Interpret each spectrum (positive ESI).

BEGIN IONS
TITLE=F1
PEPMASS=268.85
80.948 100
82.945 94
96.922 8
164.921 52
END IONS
Reads as inorganic or metal-containing ion. (p = 0.80). Retention time: 36 s.

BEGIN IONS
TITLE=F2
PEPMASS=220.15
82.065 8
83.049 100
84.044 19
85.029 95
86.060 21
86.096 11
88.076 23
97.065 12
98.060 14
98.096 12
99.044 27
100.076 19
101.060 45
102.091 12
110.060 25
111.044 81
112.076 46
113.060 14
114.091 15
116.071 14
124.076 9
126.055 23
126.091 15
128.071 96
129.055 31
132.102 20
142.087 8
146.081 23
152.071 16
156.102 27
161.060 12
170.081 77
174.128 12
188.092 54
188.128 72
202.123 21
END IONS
Formula: undetermined. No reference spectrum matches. Retention time: 40 s.

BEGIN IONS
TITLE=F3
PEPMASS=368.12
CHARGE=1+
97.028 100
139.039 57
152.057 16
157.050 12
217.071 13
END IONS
By mass alone: 139.039 C7H7O3+, 97.028 C5H5O2+. Formula: undetermined. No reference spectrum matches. Retention time: 174 s.

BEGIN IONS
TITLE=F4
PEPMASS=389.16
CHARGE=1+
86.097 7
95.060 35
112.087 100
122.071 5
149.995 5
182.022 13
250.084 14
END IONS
By mass alone: 122.071 C6H8N3+, 112.087 C5H10N3+, 95.060 C5H7N2+, 86.097 C5H12N+. Formula: undetermined. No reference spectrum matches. Retention time: 225 s.

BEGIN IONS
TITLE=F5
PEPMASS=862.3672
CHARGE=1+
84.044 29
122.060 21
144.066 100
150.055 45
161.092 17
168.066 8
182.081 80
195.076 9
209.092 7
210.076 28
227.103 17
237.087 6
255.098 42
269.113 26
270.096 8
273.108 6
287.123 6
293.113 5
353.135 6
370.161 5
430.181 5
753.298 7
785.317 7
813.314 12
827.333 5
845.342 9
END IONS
By mass alone: 161.092 C6H13N2O3+, 144.066 C6H10NO3+, 122.060 C7H8NO+, 84.044 C4H6NO+. Formula: undetermined. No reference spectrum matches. Retention time: 260 s.

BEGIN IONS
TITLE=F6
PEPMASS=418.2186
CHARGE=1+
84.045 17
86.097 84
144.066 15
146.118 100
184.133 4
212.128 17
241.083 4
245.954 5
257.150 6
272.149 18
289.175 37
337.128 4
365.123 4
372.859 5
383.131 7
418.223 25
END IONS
By mass alone: 146.118 C7H16NO2+, 144.066 C6H10NO3+, 86.097 C5H12N+, 84.045 C4H6NO+. Formula: undetermined. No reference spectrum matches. Retention time: 276 s.

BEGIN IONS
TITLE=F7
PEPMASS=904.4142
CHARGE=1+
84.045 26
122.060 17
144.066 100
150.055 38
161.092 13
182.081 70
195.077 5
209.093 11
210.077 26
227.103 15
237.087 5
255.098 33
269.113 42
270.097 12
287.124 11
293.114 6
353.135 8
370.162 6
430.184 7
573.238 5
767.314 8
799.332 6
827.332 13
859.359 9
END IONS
By mass alone: 161.092 C6H13N2O3+, 144.066 C6H10NO3+, 122.060 C7H8NO+, 84.045 C4H6NO+. Formula: undetermined. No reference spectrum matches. Retention time: 290 s.

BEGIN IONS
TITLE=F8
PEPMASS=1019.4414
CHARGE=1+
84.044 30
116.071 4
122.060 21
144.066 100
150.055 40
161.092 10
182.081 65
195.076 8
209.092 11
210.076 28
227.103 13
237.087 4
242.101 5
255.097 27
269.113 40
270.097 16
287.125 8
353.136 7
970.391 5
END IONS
By mass alone: 161.092 C6H13N2O3+, 144.066 C6H10NO3+, 84.044 C4H6NO+. Formula: undetermined. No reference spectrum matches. Retention time: 306 s.

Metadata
Source given for the study: environmental samples
Acquired on: Q Exactive
Material: seawater dissolved organic matter
Method: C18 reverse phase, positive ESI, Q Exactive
Latitude and longitude as deposited: 34.85 N, 121.58 W
Extract: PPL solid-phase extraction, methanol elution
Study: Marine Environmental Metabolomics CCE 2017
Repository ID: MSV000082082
